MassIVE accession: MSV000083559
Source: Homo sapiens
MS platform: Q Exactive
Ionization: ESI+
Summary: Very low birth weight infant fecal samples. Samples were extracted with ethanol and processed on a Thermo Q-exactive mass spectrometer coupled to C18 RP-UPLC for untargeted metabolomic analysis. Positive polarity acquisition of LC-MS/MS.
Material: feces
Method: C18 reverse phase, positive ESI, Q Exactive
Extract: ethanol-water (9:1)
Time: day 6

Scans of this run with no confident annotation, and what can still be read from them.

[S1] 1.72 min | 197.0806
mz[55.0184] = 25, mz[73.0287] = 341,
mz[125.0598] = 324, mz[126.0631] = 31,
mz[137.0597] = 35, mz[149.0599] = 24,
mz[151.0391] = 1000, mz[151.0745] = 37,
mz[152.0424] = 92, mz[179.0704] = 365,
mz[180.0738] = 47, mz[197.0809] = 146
Tentatively beta-Hydroxypropiovanillone, COc1cc(C(=O)CCO)ccc1O (C10H12O4, [M+H]+). Likely class: Organooxygen compounds.
Fragment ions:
  73.0287 C3H5O2+ loss of C7H8O2
  125.0598 C7H9O2+ loss of C3H4O2
  151.0391 C8H7O3+ loss of C2H6O
  179.0704 C10H11O3+ loss of H2O
  197.0809 C10H13O4+ precursor
Chance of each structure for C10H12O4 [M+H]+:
  beta-Hydroxypropiovanillone, COc1cc(C(=O)CCO)ccc1O, p=57%
  3-hydroxy-1-(3-hydroxy-4-methoxyphenyl)propan-1-one, COc1ccc(C(=O)CCO)cc1O, p=3%
  none of these, p=40%

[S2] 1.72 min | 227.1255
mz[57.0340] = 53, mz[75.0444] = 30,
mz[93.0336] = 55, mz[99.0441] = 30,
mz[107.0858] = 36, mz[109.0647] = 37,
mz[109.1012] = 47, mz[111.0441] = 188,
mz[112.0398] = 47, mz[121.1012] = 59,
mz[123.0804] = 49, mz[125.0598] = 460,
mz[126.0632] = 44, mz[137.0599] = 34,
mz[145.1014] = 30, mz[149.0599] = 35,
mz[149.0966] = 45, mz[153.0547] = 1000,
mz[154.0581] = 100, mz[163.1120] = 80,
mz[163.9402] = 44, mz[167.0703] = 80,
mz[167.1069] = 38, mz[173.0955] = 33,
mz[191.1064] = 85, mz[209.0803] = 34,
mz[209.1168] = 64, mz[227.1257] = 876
Tentative composition C10H20NaO4+. This spectrum alone may not be enough to confirm it.

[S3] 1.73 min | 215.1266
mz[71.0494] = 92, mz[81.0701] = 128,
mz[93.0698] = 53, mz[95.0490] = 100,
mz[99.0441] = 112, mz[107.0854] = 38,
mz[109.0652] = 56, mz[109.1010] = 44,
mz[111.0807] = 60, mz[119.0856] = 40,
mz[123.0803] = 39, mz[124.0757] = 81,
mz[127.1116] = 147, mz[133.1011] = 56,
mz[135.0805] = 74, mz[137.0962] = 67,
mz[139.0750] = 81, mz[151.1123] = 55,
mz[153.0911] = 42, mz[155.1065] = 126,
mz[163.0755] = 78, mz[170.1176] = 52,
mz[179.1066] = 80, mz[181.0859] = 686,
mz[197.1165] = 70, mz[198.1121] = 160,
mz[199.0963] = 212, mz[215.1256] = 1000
Precursor loses H2O to 197.1165, 2 H2O to 179.1066, C2H4O2 to 155.1065. Ranked ion formulas (unconfirmed): C11H19O4+ (90% of fragment height). If C11H19O4+: assigned ions: 199.0963 C10H15O4+, 197.1165 C11H17O3+, 181.0859 C10H13O3+, 179.1066 C11H15O2+, 163.0755 C10H11O2+, 155.1065 C9H15O2+, 153.0911 C9H13O2+, 151.1123 C10H15O+, 139.0750 C8H11O2+, 137.0962 C9H13O+, 135.0805 C9H11O+, 133.1011 C10H13+, 127.1116 C8H15O+, 123.0803 C8H11O+, 119.0856 C9H11+, 111.0807 C7H11O+, 109.1010 C8H13+, 109.0652 C7H9O+, 107.0854 C8H11+, 99.0441 C5H7O2+, 95.0490 C6H7O+, 93.0698 C7H9+, 81.0701 C6H9+, 71.0494 C4H7O+. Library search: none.

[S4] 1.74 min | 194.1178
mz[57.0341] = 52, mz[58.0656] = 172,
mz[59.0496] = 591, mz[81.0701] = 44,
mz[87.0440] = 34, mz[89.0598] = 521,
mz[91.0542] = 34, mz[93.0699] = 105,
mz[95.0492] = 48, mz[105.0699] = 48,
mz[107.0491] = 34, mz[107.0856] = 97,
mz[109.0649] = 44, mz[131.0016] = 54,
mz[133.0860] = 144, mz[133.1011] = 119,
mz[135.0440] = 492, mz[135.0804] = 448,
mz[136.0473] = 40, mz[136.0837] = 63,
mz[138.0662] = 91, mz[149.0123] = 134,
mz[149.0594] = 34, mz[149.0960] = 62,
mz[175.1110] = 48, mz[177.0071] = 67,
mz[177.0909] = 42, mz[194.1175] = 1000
Likely formula C11H15NO2 ([M+H]+, ion C11H16NO2+).
Fragment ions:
  57.0341 C3H5O+ loss of C8H11NO
  58.0656 C3H8N+ loss of C8H8O2
  59.0496 C3H7O+ loss of C8H9NO
  81.0701 C6H9+ loss of C5H7NO2
  87.0440 C4H7O2+ loss of C7H9N
  91.0542 C7H7+ loss of C4H9NO2
  93.0699 C7H9+ loss of C4H7NO2
  95.0492 C6H7O+ loss of C5H9NO
  105.0699 C8H9+ loss of C3H7NO2
  107.0491 C7H7O+ loss of C4H9NO
  107.0856 C8H11+ loss of C3H5NO2
  109.0649 C7H9O+ loss of C4H7NO
  133.1011 C10H13+ loss of CH3NO2
  135.0440 C8H7O2+ loss of C3H9N
  135.0804 C9H11O+ loss of C2H5NO
  149.0594 C9H9O2+ loss of C2H7N
  149.0960 C10H13O+ loss of CH3NO
  177.0909 C11H13O2+ loss of NH3
  194.1175 C11H16NO2+ precursor

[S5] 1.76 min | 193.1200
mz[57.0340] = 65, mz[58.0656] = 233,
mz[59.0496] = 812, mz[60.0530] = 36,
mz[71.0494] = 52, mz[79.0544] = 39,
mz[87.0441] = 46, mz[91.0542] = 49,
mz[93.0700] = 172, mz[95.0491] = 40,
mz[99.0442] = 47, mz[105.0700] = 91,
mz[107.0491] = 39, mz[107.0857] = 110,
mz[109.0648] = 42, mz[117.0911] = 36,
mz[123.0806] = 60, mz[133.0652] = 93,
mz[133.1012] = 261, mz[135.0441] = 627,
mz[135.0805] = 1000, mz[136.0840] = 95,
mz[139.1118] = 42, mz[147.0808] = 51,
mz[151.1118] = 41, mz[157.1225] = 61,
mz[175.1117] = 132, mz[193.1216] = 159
Likely formula C12H16O2 ([M+H]+, ion C12H17O2+).
Fragment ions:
  57.0340 C3H5O+ loss of C9H12O
  59.0496 C3H7O+ loss of C9H10O
  71.0494 C4H7O+ loss of C8H10O
  87.0441 C4H7O2+ loss of C8H10
  91.0542 C7H7+ loss of C5H10O2
  93.0700 C7H9+ loss of C5H8O2
  95.0491 C6H7O+ loss of C6H10O
  99.0442 C5H7O2+ loss of C7H10
  105.0700 C8H9+ loss of C4H8O2
  107.0857 C8H11+ loss of C4H6O2
  109.0648 C7H9O+ loss of C5H8O
  123.0806 C8H11O+ loss of C4H6O
  133.0652 C9H9O+ loss of C3H8O
  133.1012 C10H13+ loss of C2H4O2
  135.0441 C8H7O2+ loss of C4H10
  135.0805 C9H11O+ loss of C3H6O
  139.1118 C9H15O+ loss of C3H2O
  147.0808 C10H11O+ loss of C2H6O
  151.1118 C10H15O+ loss of C2H2O
  175.1117 C12H15O+ loss of H2O
  193.1216 C12H17O2+ precursor

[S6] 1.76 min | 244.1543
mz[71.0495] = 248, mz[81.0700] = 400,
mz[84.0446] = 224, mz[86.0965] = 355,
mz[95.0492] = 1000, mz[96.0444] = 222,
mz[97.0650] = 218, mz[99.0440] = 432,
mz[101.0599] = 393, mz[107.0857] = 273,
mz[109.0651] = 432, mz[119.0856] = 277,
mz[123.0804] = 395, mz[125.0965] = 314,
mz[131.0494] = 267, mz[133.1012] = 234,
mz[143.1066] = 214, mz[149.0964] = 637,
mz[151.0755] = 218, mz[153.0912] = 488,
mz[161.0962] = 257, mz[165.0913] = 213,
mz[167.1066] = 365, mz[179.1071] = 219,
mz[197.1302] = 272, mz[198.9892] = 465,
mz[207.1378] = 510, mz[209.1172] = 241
Ion formula C12H22NO4+; adduct and structure open. This scan alone may not settle the call.
Fragment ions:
  71.0495 C4H7O+ loss of C8H15NO3
  81.0700 C6H9+ loss of C6H13NO4
  95.0492 C6H7O+ loss of C6H15NO3
  97.0650 C6H9O+ loss of C6H13NO3
  99.0440 C5H7O2+ loss of C7H15NO2
  101.0599 C5H9O2+ loss of C7H13NO2
  107.0857 C8H11+ loss of C4H11NO4
  109.0651 C7H9O+ loss of C5H13NO3
  119.0856 C9H11+ loss of C3H11NO4
  123.0804 C8H11O+ loss of C4H11NO3
  125.0965 C8H13O+ loss of C4H9NO3
  131.0494 C9H7O+ loss of C3H15NO3
  133.1012 C10H13+ loss of C2H9NO4
  143.1066 C8H15O2+ loss of C4H7NO2
  149.0964 C10H13O+ loss of C2H9NO3
  151.0755 C9H11O2+ loss of C3H11NO2
  153.0912 C9H13O2+ loss of C3H9NO2
  161.0962 C11H13O+ loss of CH9NO3
  165.0913 C10H13O2+ loss of C2H9NO2
  167.1066 C10H15O2+ loss of C2H7NO2
  179.1071 C11H15O2+ loss of CH7NO2
  209.1172 C12H17O3+ loss of H2O + NH3

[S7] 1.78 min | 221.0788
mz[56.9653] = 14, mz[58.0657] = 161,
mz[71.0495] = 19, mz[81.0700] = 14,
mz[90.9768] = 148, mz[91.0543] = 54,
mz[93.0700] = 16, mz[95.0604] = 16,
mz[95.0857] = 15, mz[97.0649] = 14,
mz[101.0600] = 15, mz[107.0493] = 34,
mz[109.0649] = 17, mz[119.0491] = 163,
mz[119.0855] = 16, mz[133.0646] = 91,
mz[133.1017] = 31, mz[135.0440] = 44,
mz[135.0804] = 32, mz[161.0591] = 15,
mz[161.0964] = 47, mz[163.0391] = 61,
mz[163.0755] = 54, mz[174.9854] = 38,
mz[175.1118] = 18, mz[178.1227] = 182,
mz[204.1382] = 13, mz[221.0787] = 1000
Tentative composition C10H14NaO4+.

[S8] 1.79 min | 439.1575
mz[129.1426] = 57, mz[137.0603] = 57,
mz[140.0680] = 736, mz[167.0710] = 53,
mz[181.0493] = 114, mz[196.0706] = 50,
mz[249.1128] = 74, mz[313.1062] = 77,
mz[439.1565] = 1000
Tentative composition C19H28NaO10+. Another ion of the same compound would help confirm this.

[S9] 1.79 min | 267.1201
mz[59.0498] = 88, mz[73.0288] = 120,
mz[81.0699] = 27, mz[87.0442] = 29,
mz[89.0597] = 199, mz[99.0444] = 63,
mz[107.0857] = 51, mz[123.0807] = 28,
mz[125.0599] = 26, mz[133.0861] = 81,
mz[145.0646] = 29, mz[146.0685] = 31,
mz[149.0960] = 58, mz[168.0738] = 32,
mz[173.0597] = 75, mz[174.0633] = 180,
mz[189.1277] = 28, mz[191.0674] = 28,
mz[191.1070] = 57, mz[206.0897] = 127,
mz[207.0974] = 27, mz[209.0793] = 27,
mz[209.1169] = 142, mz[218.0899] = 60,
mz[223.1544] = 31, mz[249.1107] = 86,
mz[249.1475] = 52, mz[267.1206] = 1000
Tentative composition C12H20NaO5+. This scan alone may not settle the call.
Fragment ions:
  59.0498 C3H7O+
  73.0288 C3H5O2+ loss of C9H15NaO3
  81.0699 C6H9+ loss of C6H11NaO5
  87.0442 C4H7O2+ loss of C8H13NaO3
  89.0597 C4H9O2+ loss of C8H11NaO3
  99.0444 C5H7O2+ loss of C7H13NaO3
  107.0857 C8H11+ loss of C4H9NaO5
  123.0807 C8H11O+ loss of C4H9NaO4
  125.0599 C7H9O2+ loss of C5H11NaO3
  133.0861 C6H13O3+ loss of C6H7NaO2
  145.0646 C10H9O+ loss of C2H11NaO4
  149.0960 C10H13O+ loss of C2H7NaO4
  191.0674 C9H12NaO3+ loss of C3H8O2
  191.1070 C12H15O2+ loss of H5NaO3
  209.0793 C9H14NaO4+ loss of C3H6O
  209.1169 C12H17O3+ loss of H3NaO2
  249.1107 C12H18NaO4+ loss of H2O
  267.1206 C12H20NaO5+ precursor

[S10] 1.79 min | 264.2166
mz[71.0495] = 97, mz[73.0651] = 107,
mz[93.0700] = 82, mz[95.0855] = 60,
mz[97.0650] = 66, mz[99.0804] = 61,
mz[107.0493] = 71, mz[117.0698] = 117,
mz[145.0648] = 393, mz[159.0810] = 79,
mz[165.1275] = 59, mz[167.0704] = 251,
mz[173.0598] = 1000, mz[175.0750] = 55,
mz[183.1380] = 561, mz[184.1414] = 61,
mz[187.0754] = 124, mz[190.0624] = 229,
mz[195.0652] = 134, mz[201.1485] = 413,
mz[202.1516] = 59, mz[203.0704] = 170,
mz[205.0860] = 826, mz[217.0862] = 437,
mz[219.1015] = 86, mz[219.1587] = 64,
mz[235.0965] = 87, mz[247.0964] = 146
Tentative composition C13H30NO4+. This scan alone may not settle the call. Much of the strong signal is not assigned to this ion.

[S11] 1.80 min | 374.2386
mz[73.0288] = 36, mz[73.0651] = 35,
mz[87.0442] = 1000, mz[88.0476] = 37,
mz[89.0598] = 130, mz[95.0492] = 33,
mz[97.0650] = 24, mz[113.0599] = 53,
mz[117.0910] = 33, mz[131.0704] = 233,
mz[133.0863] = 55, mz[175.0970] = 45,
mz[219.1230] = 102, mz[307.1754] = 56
Tentative composition C15H36NO9+.
Fragment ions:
  87.0442 C4H7O2+
  89.0598 C4H9O2+
  113.0599 C6H9O2+
  131.0704 C6H11O3+
  133.0863 C6H13O3+
  175.0970 C8H15O4+ loss of C7H21NO5
  307.1754 C14H27O7+ loss of CH9NO2
Chance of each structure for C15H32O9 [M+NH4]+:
  COC(O)COCCOCCOCCOCCOCCOCCO, p=41%
  none of these, p=59%

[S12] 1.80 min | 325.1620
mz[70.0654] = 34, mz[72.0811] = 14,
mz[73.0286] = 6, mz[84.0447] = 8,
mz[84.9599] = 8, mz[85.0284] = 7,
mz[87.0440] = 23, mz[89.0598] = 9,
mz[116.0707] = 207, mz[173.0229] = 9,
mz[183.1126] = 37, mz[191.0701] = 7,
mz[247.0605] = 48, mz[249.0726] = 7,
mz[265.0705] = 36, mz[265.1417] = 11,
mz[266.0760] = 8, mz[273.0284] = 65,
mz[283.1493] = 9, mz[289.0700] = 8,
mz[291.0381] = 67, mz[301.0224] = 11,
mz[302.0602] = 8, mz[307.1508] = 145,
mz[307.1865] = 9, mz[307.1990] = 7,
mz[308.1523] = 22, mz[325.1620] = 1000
Precursor loses H2O to 307.1508. Small ions: 116.0707 C5H10NO2+, 87.0440 C4H7O2+, 72.0811 C4H10N+, 70.0654 C4H8N+. Commonly read as 70.0654 (proline immonium), though other structures fit. No formula scored well. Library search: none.

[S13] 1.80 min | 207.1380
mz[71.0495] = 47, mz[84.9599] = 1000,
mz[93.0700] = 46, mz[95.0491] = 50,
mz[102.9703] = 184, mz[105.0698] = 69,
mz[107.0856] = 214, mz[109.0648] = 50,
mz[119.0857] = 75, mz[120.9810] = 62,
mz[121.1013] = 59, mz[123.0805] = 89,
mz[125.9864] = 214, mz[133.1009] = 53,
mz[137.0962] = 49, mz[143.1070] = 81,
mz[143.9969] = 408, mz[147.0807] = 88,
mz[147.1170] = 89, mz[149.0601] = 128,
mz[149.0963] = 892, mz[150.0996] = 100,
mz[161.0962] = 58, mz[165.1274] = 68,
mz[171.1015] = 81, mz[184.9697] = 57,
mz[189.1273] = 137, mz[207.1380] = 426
Ion formula C13H19O2+; adduct and structure open. Much of the strong signal is not assigned to this ion.

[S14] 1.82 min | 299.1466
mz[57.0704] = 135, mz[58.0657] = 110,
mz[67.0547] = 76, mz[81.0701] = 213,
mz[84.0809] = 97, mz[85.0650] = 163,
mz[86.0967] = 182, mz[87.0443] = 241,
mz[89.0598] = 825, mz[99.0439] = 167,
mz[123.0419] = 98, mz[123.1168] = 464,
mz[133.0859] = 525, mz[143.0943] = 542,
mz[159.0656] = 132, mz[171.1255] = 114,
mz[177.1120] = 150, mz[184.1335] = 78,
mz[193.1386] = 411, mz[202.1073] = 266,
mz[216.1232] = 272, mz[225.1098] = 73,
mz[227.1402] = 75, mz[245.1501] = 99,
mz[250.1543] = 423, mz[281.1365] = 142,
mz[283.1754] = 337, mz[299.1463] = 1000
Precursor loses H2O to 281.1365. Small ions: 123.1168 C9H15+, 89.0598 C4H9O2+, 87.0443 C4H7O2+, 86.0967 C5H12N+, 84.0809 C5H10N+, 81.0701 C6H9+, 67.0547 C5H7+, 58.0657 C3H8N+, 57.0704 C4H9+. Commonly read as 89.0598 (polyethylene glycol unit), 86.0967 (leucine or isoleucine immonium), though other structures fit. Ranked ion formulas (unconfirmed): C10H23N2O8+ (88% of fragment height). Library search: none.

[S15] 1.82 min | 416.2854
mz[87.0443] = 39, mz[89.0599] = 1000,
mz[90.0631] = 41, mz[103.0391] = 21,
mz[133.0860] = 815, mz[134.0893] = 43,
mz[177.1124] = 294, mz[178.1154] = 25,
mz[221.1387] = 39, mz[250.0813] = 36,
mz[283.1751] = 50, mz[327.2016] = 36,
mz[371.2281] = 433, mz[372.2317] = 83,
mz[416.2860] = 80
Likely formula C18H38O9 ([M+NH4]+, ion C18H42NO9+).
Fragment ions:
  89.0599 C4H9O2+
  133.0860 C6H13O3+
  177.1124 C8H17O4+
  283.1751 C12H27O7+ loss of C6H15NO2
  371.2281 C16H35O9+ loss of C2H7N
  416.2860 C18H42NO9+ precursor
Chance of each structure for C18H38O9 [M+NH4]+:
  3,6,9,12,15,18,21,24-octaoxahexacosan-1-ol, CCOCCOCCOCCOCCOCCOCCOCCOCCO, p=41%
  none of these, p=59%

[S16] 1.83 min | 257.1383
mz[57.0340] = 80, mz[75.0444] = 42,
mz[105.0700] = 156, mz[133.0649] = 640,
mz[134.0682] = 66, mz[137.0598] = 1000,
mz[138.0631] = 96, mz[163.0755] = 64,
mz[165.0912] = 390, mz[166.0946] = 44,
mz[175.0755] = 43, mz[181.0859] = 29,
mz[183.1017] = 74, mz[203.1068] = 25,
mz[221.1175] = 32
Tentatively 2-[4-(3-Hydroxypropyl)-2-methoxyphenoxy]-1,3-propanediol, COc1cc(CCCO)ccc1OC(CO)CO (C13H20O5, [M+H]+).
Fragment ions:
  57.0340 C3H5O+
  75.0444 C3H7O2+ loss of C10H14O3
  105.0700 C8H9+ loss of C5H12O5
  133.0649 C9H9O+ loss of C4H12O4
  137.0598 C8H9O2+ loss of C5H12O3
  163.0755 C10H11O2+ loss of C3H10O3
  165.0912 C10H13O2+ loss of C3H8O3
  175.0755 C11H11O2+ loss of C2H10O3
  183.1017 C10H15O3+ loss of C3H6O2
Chance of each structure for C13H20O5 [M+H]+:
  2-[4-(3-Hydroxypropyl)-2-methoxyphenoxy]-1,3-propanediol, COc1cc(CCCO)ccc1OC(CO)CO, p=64%
  none of these, p=36%

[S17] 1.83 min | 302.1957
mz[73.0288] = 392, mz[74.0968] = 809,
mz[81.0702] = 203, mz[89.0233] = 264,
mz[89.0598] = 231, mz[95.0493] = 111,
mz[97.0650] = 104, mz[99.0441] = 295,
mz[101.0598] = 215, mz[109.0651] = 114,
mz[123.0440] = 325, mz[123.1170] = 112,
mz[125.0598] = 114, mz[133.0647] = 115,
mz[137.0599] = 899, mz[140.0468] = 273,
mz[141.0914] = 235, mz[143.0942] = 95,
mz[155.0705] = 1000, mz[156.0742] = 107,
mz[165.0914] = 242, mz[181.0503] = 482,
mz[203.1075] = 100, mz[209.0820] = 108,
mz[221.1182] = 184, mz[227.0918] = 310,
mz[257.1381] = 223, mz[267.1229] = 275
Tentative composition C15H28NO5+.
Fragment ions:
  73.0288 C3H5O2+
  74.0968 C4H12N+
  81.0702 C6H9+
  89.0233 C3H5O3+
  89.0598 C4H9O2+
  95.0493 C6H7O+
  97.0650 C6H9O+
  99.0441 C5H7O2+
  101.0598 C5H9O2+
  109.0651 C7H9O+ loss of C8H19NO4
  123.0440 C7H7O2+ loss of C8H21NO3
  123.1170 C9H15+ loss of C6H13NO5
  125.0598 C7H9O2+ loss of C8H19NO3
  133.0647 C9H9O+ loss of C6H19NO4
  137.0599 C8H9O2+ loss of C7H19NO3
  140.0468 C7H8O3+•
  141.0914 C8H13O2+ loss of C7H15NO3
  155.0705 C8H11O3+ loss of C7H17NO2
  165.0914 C10H13O2+ loss of C5H15NO3
  203.1075 C13H15O2+ loss of C2H13NO3
  221.1182 C13H17O3+ loss of C2H11NO2
  257.1381 C13H21O5+ loss of C2H7N

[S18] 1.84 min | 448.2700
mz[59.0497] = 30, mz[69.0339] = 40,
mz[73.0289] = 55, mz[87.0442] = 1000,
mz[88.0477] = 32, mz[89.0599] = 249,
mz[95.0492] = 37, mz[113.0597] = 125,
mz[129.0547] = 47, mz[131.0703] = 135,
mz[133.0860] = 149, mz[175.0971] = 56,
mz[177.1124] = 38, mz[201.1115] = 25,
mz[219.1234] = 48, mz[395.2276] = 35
Small ions: 89.0599 C4H9O2+, 87.0442 C4H7O2+, 73.0289 C3H5O2+. Commonly read as 89.0599 (polyethylene glycol unit), though other structures fit. Ranked ion formulas (unconfirmed): C25H38NO6+ (94% of fragment height). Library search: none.

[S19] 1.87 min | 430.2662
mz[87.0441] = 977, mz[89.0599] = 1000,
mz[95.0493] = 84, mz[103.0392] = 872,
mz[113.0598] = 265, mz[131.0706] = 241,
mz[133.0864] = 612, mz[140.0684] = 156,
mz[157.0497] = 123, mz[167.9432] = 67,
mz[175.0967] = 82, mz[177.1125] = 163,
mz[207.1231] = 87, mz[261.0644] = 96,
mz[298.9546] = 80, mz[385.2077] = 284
Likely formula C18H36O10 ([M+NH4]+, ion C18H40NO10+).
Fragment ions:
  87.0441 C4H7O2+
  89.0599 C4H9O2+
  95.0493 C6H7O+
  103.0392 C4H7O3+
  113.0598 C6H9O2+
  131.0706 C6H11O3+
  133.0864 C6H13O3+
  157.0497 C7H9O4+
  175.0967 C8H15O4+
  177.1125 C8H17O4+
  207.1231 C9H19O5+
  385.2077 C16H33O10+ loss of C2H7N
Chance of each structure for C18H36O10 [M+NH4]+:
  CCOC(=O)COCCOCCOCCOCCOCCOCCOCCO, p=11%
  COC(=O)CCOCCOCCOCCOCCOCCOCCOCCO, p=6%
  none of these, p=83%
